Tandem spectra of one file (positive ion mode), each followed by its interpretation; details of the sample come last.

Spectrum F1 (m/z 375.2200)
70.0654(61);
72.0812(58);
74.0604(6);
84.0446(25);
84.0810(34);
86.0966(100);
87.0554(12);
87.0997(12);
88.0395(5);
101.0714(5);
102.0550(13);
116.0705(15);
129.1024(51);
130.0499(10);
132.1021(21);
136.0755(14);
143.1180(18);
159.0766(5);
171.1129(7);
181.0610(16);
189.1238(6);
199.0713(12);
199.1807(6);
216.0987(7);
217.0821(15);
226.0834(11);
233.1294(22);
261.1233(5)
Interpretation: Small ions: 171.1129 C8H15N2O2+, 143.1180 C7H15N2O+, 136.0755 C8H10NO+, 132.1021 C6H14NO2+, 130.0499 C5H8NO3+, 116.0705 C5H10NO2+, 102.0550 C4H8NO2+, 101.0714 C4H9N2O+, 88.0395 C3H6NO2+, 87.0554 C3H7N2O+, 86.0966 C5H12N+, 84.0810 C5H10N+, 84.0446 C4H6NO+, 74.0604 C3H8NO+, 72.0812 C4H10N+, 70.0654 C4H8N+. Often a marker: 86.0966 (leucine or isoleucine immonium), 84.0810 (lysine or pipecolate immonium), 84.0446 (glutamate or glutamine fragment); isomers are possible. It comes off at 51 s.

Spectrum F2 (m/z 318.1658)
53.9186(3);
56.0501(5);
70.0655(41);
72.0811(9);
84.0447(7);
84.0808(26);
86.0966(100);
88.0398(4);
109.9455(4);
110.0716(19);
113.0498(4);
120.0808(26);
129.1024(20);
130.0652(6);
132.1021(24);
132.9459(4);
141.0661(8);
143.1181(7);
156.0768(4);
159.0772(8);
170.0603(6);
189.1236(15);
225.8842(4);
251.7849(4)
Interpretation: Likely formula C13H23N3O6 ([M+H]+, ion C13H24N3O6+). This scan alone may not settle the call. Confidence 0.78. It comes off at 51 s.
Fragment ions: 56.0501 C3H6N+ | 70.0655 C4H8N+ | 72.0811 C4H10N+ | 84.0447 C4H6NO+ | 84.0808 C5H10N+ | 86.0966 C5H12N+ | 88.0398 C3H6NO2+ | 110.0716 C5H8N3+ | 120.0808 C8H10N+ | 130.0652 C9H8N+ | 132.1021 C6H14NO2+ | 141.0661 C6H9N2O2+ | 143.1181 C7H15N2O+ | 156.0768 C6H10N3O2+ | 159.0772 C6H11N2O3+ | 170.0603 C11H8NO+ | 189.1236 C8H17N2O3+

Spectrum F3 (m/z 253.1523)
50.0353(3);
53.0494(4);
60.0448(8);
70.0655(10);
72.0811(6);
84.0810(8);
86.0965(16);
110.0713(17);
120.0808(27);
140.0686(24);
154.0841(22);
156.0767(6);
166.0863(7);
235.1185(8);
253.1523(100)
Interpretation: Likely formula C11H22N2O3 ([M+Na]+, ion C11H22N2NaO3+). Class: Carboxylic acids and derivatives. Confidence 0.88. It comes off at 51 s.
Fragment ions: 60.0448 C2H6NO+ | 70.0655 C4H8N+ | 72.0811 C4H10N+ | 84.0810 C5H10N+ | 86.0965 C5H12N+ | 120.0808 C8H10N+ | 140.0686 C5H11NNaO2+ | 154.0841 C6H13NNaO2+ | 166.0863 C9H12NO2+ | 253.1523 C11H22N2NaO3+ (precursor)

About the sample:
Organism or sample type: Mus musculus
MS platform: Q Exactive
Extract: methanol-water (1:1)
Method: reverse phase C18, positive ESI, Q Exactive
Material: duodenum
Dataset: ABX 3D Mouse Plates 1-16
